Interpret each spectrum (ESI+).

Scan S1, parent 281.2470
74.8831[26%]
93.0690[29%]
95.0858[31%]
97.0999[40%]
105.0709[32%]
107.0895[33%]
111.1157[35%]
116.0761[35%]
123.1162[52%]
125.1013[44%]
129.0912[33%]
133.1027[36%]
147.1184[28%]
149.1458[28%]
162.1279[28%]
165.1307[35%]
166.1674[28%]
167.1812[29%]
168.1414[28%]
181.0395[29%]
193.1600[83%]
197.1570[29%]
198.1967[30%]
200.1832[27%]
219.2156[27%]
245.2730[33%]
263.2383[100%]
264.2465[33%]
Ion formula C18H33O2+; adduct and structure open. Much of the strong signal is not assigned to this ion. Elutes at 383 s.

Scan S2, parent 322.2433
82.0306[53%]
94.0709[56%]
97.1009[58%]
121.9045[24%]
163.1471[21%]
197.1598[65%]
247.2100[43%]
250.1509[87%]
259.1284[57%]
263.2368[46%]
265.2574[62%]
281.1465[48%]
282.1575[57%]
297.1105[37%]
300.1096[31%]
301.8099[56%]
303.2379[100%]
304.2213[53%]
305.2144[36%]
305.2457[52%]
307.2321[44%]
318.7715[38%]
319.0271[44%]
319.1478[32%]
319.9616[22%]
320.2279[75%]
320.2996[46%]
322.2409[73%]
Precursor loses NH3 to 305.2144, C2H5NO2 to 247.2100. Low-mass fragments fit 97.1009 C7H13+. Elutes at 383 s.

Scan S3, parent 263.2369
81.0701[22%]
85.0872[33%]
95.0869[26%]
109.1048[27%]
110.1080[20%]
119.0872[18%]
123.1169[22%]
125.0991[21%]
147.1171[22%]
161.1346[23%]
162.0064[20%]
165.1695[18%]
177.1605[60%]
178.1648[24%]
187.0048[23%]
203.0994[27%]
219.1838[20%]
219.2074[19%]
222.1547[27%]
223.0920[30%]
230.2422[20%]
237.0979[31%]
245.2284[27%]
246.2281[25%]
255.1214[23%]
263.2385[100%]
Ion formula probably C18H31O+. Much of the strong signal is not assigned to this ion. Elutes at 384 s.

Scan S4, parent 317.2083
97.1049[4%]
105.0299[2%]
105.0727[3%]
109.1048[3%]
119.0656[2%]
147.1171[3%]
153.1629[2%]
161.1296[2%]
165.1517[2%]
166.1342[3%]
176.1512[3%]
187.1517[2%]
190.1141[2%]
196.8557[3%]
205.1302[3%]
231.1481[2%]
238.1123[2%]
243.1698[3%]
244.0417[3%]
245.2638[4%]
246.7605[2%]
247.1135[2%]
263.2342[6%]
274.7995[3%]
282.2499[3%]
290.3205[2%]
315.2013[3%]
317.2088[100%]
Ion formula C18H30NaO3+; adduct and structure open. Another ion of the same compound would help confirm this. Elutes at 386 s.

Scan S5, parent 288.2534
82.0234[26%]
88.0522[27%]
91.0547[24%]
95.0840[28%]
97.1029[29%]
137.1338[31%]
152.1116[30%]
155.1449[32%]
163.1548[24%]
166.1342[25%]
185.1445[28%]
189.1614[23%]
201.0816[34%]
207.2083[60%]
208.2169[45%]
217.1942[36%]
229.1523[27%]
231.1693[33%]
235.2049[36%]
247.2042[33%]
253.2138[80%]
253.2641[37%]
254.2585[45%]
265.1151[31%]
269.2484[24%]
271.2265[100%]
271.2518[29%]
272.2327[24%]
Ion formula probably C16H34NO3+. Much of the strong signal is not assigned to this ion. Elutes at 386 s.

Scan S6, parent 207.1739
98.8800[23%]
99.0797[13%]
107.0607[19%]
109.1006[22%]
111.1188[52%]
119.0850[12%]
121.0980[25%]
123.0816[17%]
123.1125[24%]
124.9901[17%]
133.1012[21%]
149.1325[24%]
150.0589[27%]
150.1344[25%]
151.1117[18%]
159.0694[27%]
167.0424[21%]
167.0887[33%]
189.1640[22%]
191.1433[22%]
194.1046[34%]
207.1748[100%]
Likely formula C14H22O ([M+H]+, ion C14H23O+). Elutes at 387 s.

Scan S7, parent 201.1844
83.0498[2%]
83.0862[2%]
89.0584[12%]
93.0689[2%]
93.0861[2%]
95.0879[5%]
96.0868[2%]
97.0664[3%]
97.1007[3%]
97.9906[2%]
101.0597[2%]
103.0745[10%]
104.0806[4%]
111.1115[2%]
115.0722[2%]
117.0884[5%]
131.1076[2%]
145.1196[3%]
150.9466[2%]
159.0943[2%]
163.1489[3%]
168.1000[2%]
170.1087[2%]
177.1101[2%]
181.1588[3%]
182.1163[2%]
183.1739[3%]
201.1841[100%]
Likely formula C12H24O2 ([M+H]+, ion C12H25O2+). Elutes at 388 s.

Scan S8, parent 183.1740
81.0701[30%] (C6H9+ (C6H14O lost))
83.0850[27%] (C6H11+ (C6H12O lost))
83.9102[5%]
84.0906[14%]
85.1005[68%] (C6H13+ (C6H10O lost))
86.1048[21%]
93.0689[9%] (C7H9+ (C5H14O lost))
95.0848[100%] (C7H11+ (C5H12O lost))
97.1030[12%]
97.9687[8%]
98.9491[8%]
99.1160[20%] (C7H15+ (C5H8O lost))
109.1016[67%] (C8H13+ (C4H10O lost))
110.1016[10%]
113.1302[11%]
123.1144[30%]
131.9065[4%]
140.9450[3%]
141.9563[26%]
158.9740[13%]
159.9715[11%]
163.0581[9%]
165.1259[12%]
165.1673[10%]
171.1110[14%]
177.0995[12%]
183.1764[39%] (precursor)
Likely formula C12H22O ([M+H]+, ion C12H23O+). This scan alone may not settle the call. Estimated probability 0.84. Elutes at 388 s.
Possible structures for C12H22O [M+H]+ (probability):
Geosmin, CC1CCCC2(C)CCCCC12O (22%)
CC1CCC2C(CO)CCCCC12 (in silico) (3%)
other (75%)

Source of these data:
Study organism: Homo sapiens
Acquired on: maXis
Material: personal beauty product
Method: UPLC-Q-TOF maXis positive mode
Data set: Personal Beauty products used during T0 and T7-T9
